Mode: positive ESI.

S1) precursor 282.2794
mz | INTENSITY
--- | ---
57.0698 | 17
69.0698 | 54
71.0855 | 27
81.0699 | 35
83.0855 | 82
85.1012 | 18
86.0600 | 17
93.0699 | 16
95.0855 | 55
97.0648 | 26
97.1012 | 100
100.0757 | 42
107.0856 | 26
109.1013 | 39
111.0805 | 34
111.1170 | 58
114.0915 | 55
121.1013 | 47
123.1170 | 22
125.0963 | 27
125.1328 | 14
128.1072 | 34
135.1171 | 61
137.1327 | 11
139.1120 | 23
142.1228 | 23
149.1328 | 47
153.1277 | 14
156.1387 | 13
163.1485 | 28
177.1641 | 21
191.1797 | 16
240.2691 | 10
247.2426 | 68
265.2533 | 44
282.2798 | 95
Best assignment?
A weak lead: FA 18:1 amide, C18H35NO, [M+H]+. Estimated probability 0.52. tR 20.7 min.
Annotated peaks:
  57.0698: C4H9+
  69.0698: C5H9+
  71.0855: C5H11+
  81.0699: C6H9+
  83.0855: C6H11+
  85.1012: C6H13+
  86.0600: C4H8NO+
  93.0699: C7H9+
  95.0855: C7H11+
  97.0648: C6H9O+
  97.1012: C7H13+
  100.0757: C5H10NO+
  107.0856: C8H11+
  109.1013: C8H13+
  111.0805: C7H11O+
  111.1170: C8H15+
  114.0915: C6H12NO+
  121.1013: C9H13+
  123.1170: C9H15+
  125.0963: C8H13O+
  125.1328: C9H17+
  128.1072: C7H14NO+
  135.1171: C10H15+
  137.1327: C10H17+
  139.1120: C9H15O+
  142.1228: C8H16NO+
  149.1328: C11H17+
  153.1277: C10H17O+
  156.1387: C9H18NO+
  240.2691: C16H34N+ loss of C2H2O
  247.2426: C18H31+ loss of H2O + NH3
  265.2533: C18H33O+ loss of NH3
  282.2798: C18H36NO+ (precursor)

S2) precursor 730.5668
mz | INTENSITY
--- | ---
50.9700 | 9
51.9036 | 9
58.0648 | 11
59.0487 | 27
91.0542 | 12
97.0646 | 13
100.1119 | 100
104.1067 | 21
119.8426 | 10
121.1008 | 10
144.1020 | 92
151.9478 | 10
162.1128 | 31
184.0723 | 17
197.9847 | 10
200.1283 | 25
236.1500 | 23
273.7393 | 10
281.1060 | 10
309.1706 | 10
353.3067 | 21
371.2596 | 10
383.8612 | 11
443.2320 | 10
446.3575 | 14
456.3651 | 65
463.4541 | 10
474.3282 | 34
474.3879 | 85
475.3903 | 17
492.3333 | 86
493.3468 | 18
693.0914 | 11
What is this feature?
Best ion formula, uncertain: C37H80NO12+. This scan alone may not settle the call. tR 20.5 min.

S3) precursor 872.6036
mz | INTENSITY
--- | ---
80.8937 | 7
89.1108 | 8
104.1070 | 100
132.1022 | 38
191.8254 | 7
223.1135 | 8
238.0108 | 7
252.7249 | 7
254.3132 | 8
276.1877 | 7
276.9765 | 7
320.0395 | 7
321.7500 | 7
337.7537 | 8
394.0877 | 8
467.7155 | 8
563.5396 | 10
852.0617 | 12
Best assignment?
By mass alone: 132.1022 C6H14NO2+, 104.1070 C5H14NO+. Often a marker: 104.1070 (choline); isomers are possible. tR 20.6 min.

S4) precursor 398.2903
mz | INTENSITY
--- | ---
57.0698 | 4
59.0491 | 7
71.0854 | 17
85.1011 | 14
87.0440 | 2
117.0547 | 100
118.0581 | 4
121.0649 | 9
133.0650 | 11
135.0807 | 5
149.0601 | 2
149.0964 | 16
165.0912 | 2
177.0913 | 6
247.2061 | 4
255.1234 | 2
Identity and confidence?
Tentatively methyl 2-[2-[2-(4-nonylphenoxy)ethoxy]ethoxy]acetate, CCCCCCCCCc1ccc(OCCOCCOCC(=O)OC)cc1 or a related isomer (C22H36O5, [M+NH4]+). Estimated probability 0.50. tR 20.5 min.
Annotated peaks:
  59.0491: C3H7O+
  71.0854: C5H11+
  85.1011: C6H13+
  117.0547: C5H9O3+
  121.0649: C8H9O+
  133.0650: C9H9O+
  135.0807: C9H11O+
  149.0964: C10H13O+
  177.0913: C11H13O2+
  247.2061: C17H27O+

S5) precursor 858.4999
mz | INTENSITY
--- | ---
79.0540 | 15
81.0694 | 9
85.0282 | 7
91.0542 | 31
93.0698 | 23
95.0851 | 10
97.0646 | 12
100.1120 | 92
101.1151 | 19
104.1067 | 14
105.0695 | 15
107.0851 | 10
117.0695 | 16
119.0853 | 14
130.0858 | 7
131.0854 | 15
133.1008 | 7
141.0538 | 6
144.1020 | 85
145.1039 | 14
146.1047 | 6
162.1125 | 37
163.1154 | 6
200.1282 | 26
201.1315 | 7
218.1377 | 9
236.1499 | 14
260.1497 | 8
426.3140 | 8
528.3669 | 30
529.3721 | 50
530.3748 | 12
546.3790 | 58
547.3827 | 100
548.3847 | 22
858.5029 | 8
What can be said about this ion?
Ion formula C47H72NO13+; adduct and structure open. This scan alone may not settle the call. Estimated probability 0.96. tR 20.5 min.
Annotated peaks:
  79.0540: C6H7+
  81.0694: C6H9+
  85.0282: C4H5O2+
  91.0542: C7H7+
  93.0698: C7H9+
  95.0851: C7H11+
  97.0646: C6H9O+
  105.0695: C8H9+
  107.0851: C8H11+
  117.0695: C9H9+
  119.0853: C9H11+
  131.0854: C10H11+
  133.1008: C10H13+
  141.0538: C7H9O3+
  162.1125: C7H16NO3+
  200.1282: C10H18NO3+
  236.1499: C10H22NO5+
  260.1497: C12H22NO5+
  528.3669: C29H52O8+•
  546.3790: C32H52NO6+
  858.5029: C47H72NO13+ (precursor)

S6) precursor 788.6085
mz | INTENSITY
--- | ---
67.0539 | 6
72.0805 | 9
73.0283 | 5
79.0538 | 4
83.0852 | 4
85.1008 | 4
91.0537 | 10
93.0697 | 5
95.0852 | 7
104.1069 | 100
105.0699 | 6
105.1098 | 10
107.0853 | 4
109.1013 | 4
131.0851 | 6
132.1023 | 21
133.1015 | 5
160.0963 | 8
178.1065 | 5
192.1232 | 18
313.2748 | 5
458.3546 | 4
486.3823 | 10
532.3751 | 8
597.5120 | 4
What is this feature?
Best ion formula, uncertain: C40H86NO13+. This scan alone may not settle the call. Estimated probability 0.79. tR 20.8 min.
Annotated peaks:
  67.0539: C5H7+
  73.0283: C3H5O2+
  79.0538: C6H7+
  85.1008: C6H13+
  91.0537: C7H7+
  93.0697: C7H9+
  95.0852: C7H11+
  105.0699: C8H9+
  131.0851: C10H11+
  133.1015: C10H13+
  160.0963: C7H14NO3+
  192.1232: C8H18NO4+
  313.2748: C19H37O3+

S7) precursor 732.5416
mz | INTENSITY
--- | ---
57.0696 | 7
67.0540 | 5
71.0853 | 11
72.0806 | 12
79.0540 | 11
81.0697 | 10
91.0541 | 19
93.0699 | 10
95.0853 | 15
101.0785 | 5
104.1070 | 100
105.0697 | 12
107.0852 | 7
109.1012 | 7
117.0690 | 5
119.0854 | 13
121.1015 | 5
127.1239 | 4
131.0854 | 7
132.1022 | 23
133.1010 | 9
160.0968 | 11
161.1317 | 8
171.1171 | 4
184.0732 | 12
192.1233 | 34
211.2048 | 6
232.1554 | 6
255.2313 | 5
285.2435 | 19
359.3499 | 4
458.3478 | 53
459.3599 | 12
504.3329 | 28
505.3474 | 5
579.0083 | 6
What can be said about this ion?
C43H74NO8+; most likely C43H73NO8 as [M+H]+. No structure assigned. Estimated probability 0.74. tR 20.2 min.
Annotated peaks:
  57.0696: C4H9+
  67.0540: C5H7+
  71.0853: C5H11+
  72.0806: C4H10N+
  79.0540: C6H7+
  81.0697: C6H9+
  91.0541: C7H7+
  93.0699: C7H9+
  95.0853: C7H11+
  104.1070: C5H14NO+
  105.0697: C8H9+
  107.0852: C8H11+
  109.1012: C8H13+
  119.0854: C9H11+
  121.1015: C9H13+
  131.0854: C10H11+
  132.1022: C6H14NO2+
  133.1010: C10H13+
  160.0968: C7H14NO3+
  161.1317: C12H17+
  184.0732: C9H12O4+•
  192.1233: C8H18NO4+
  232.1554: C11H22NO4+
  255.2313: C16H31O2+
  285.2435: C17H33O3+
  458.3478: C25H48NO6+
  504.3329: C29H46NO6+

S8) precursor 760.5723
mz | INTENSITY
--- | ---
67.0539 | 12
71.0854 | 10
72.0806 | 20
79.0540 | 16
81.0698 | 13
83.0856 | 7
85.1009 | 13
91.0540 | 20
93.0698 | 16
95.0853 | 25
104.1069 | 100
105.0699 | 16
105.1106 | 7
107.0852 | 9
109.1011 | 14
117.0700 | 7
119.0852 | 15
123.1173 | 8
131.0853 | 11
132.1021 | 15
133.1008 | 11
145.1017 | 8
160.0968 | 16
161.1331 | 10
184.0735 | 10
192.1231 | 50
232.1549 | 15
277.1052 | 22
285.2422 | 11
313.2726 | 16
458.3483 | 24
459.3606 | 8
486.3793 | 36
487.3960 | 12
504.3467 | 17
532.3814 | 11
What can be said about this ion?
C45H78NO8+; most likely C45H77NO8 as [M+H]+. No structure assigned. Estimated probability 0.72. tR 20.5 min.
Annotated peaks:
  67.0539: C5H7+
  71.0854: C5H11+
  72.0806: C4H10N+
  79.0540: C6H7+
  81.0698: C6H9+
  83.0856: C6H11+
  85.1009: C6H13+
  91.0540: C7H7+
  93.0698: C7H9+
  95.0853: C7H11+
  104.1069: C5H14NO+
  105.0699: C8H9+
  107.0852: C8H11+
  109.1011: C8H13+
  117.0700: C9H9+
  119.0852: C9H11+
  123.1173: C9H15+
  131.0853: C10H11+
  132.1021: C6H14NO2+
  133.1008: C10H13+
  145.1017: C11H13+
  160.0968: C7H14NO3+
  161.1331: C12H17+
  184.0735: C9H12O4+•
  192.1231: C8H18NO4+
  232.1549: C11H22NO4+
  285.2422: C17H33O3+
  458.3483: C25H48NO6+
  486.3793: C27H52NO6+

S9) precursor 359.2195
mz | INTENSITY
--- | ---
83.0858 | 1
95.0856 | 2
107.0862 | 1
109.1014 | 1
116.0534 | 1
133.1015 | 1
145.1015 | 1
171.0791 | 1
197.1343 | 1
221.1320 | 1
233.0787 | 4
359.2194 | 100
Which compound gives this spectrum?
C20H32NaO4+; most likely C20H32O4 as [M+Na]+. No structure assigned. Estimated probability 0.82. tR 20.5 min.
Annotated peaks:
  83.0858: C6H11+
  95.0856: C7H11+
  107.0862: C8H11+
  109.1014: C8H13+
  133.1015: C10H13+
  145.1015: C11H13+
  171.0791: C10H12NaO+
  221.1320: C17H17+
  233.0787: C11H14NaO4+
  359.2194: C20H32NaO4+ (precursor)

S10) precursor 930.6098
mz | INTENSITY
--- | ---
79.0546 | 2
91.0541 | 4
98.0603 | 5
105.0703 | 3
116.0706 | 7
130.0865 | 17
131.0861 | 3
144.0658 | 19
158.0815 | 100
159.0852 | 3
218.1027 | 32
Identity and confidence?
By mass alone: 158.0815 C7H12NO3+, 144.0658 C6H10NO3+, 130.0865 C6H12NO2+, 116.0706 C5H10NO2+. tR 20.5 min.

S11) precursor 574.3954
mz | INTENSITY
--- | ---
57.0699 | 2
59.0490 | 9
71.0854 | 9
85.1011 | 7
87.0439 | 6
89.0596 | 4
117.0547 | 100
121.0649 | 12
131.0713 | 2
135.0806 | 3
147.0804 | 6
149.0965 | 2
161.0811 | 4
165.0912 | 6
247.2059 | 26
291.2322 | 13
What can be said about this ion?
Tentatively CCCCCCCCCc1ccc(OCCOCCOCCOCCOCCOCCOCC(=O)OC)cc1 or a related isomer (C30H52O9, [M+NH4]+). Class: Phenol ethers. Estimated probability 0.53. tR 20.2 min.
Structure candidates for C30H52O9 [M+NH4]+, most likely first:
  CCCCCCCCCc1ccc(OCCOCCOCCOCCOCCOCCOCC(=O)OC)cc1: 41%
  CCCCCCCCCc1ccc(OCCOCCOCCOCCOCCOCCOCCC(=O)O)cc1: 19%
  not listed: 40%
Annotated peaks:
  59.0490: C3H7O+
  71.0854: C5H11+
  85.1011: C6H13+
  87.0439: C4H7O2+
  117.0547: C5H9O3+
  121.0649: C8H9O+
  147.0804: C10H11O+
  161.0811: C7H13O4+
  165.0912: C10H13O2+
  247.2059: C17H27O+
  291.2322: C19H31O2+

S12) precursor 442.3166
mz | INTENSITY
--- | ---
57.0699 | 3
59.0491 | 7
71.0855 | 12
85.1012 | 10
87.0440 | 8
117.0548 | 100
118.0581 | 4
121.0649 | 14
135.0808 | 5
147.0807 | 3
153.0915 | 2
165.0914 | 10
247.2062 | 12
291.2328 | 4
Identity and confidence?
Tentatively CCCCCCCCCc1ccc(OCCOCCOCCOCC(=O)OC)cc1 or a related isomer (C24H40O6, [M+NH4]+). Estimated probability 0.52. tR 20.4 min.
Structure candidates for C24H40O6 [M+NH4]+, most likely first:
  CCCCCCCCCc1ccc(OCCOCCOCCOCC(=O)OC)cc1: 43%
  CCCCCCC(C)(C)c1ccc(OCCOCCOCCOCC(=O)OC)cc1 (in silico): 4%
  not listed: 53%
Annotated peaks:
  59.0491: C3H7O+
  71.0855: C5H11+
  85.1012: C6H13+
  87.0440: C4H7O2+
  117.0548: C5H9O3+
  121.0649: C8H9O+
  135.0808: C9H11O+
  165.0914: C10H13O2+
  247.2062: C17H27O+
  291.2328: C19H31O2+

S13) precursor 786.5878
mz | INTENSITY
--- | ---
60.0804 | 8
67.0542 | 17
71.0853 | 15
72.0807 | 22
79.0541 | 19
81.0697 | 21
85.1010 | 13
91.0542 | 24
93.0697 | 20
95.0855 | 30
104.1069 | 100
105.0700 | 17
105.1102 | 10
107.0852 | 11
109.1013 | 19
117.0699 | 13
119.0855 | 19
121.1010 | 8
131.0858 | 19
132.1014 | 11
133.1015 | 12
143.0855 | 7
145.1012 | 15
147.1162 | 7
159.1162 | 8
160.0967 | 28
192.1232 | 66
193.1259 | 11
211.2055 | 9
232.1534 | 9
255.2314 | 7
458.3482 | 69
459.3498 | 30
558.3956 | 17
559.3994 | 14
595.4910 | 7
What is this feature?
Best ion formula, uncertain: C47H80NO8+. tR 20.6 min.
Annotated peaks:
  60.0804: C3H10N+
  67.0542: C5H7+
  71.0853: C5H11+
  72.0807: C4H10N+
  79.0541: C6H7+
  81.0697: C6H9+
  85.1010: C6H13+
  91.0542: C7H7+
  93.0697: C7H9+
  95.0855: C7H11+
  104.1069: C5H14NO+
  105.0700: C8H9+
  107.0852: C8H11+
  109.1013: C8H13+
  117.0699: C9H9+
  119.0855: C9H11+
  121.1010: C9H13+
  131.0858: C10H11+
  132.1014: C6H14NO2+
  133.1015: C10H13+
  143.0855: C11H11+
  145.1012: C11H13+
  147.1162: C11H15+
  159.1162: C12H15+
  160.0967: C7H14NO3+
  192.1232: C8H18NO4+
  211.2055: C14H27O+
  255.2314: C16H31O2+
  458.3482: C25H48NO6+
  559.3994: C34H55O6+

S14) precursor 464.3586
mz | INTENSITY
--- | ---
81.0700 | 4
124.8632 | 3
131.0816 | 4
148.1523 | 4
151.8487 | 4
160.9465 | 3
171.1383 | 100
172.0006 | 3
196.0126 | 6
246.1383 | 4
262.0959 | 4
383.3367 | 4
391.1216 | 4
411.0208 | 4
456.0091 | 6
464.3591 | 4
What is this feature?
Best ion formula, uncertain: C24H50NO7+. Estimated probability 0.61. tR 20.8 min.
Annotated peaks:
  171.1383: C10H19O2+
  464.3591: C24H50NO7+ (precursor)

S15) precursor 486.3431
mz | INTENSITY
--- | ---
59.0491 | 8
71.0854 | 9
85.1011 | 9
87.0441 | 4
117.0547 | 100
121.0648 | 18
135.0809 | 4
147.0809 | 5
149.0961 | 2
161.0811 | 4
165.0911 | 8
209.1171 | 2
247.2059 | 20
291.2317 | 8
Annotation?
Tentatively CCCCCCCCCc1ccc(OCCOCCOCCOCCOCC(=O)OC)cc1 or a related isomer (C26H44O7, [M+NH4]+). Estimated probability 0.52. tR 20.4 min.
Structure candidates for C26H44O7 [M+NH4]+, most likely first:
  CCCCCCCCCc1ccc(OCCOCCOCCOCCOCC(=O)OC)cc1: 27%
  not listed: 73%
Annotated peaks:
  59.0491: C3H7O+
  71.0854: C5H11+
  85.1011: C6H13+
  117.0547: C5H9O3+
  121.0648: C8H9O+
  147.0809: C10H11O+
  161.0811: C7H13O4+
  165.0911: C10H13O2+
  247.2059: C17H27O+
  291.2317: C19H31O2+

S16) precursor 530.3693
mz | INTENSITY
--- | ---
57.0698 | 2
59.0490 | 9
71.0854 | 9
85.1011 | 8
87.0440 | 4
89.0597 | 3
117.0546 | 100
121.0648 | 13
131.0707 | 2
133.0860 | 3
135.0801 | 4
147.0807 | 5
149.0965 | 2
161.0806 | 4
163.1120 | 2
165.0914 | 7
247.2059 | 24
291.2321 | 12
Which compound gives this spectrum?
Tentatively CCCCCCCCCc1ccc(OCCOCCOCCOCCOCCOCC(=O)OC)cc1 or a related isomer (C28H48O8, [M+NH4]+). Estimated probability 0.51. tR 20.3 min.
Structure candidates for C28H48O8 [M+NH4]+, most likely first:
  CCCCCCCCCc1ccc(OCCOCCOCCOCCOCCOCC(=O)OC)cc1: 27%
  CCCCCCC(C)(C)c1ccc(OCCOCCOCCOCCOCCOCC(=O)OC)cc1 (in silico): 9%
  not listed: 64%
Annotated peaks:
  59.0490: C3H7O+
  71.0854: C5H11+
  85.1011: C6H13+
  117.0546: C5H9O3+
  121.0648: C8H9O+
  147.0807: C10H11O+
  161.0806: C7H13O4+
  165.0914: C10H13O2+
  247.2059: C17H27O+
  291.2321: C19H31O2+

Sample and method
Source given for the study: environmental samples
Mass spectrometer: Q Exactive
Preparation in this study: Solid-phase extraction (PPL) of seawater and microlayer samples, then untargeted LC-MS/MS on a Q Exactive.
Extract: solid-phase extraction (PPL)
Material: total organic matter
Setting: seaspray mesocosm
Data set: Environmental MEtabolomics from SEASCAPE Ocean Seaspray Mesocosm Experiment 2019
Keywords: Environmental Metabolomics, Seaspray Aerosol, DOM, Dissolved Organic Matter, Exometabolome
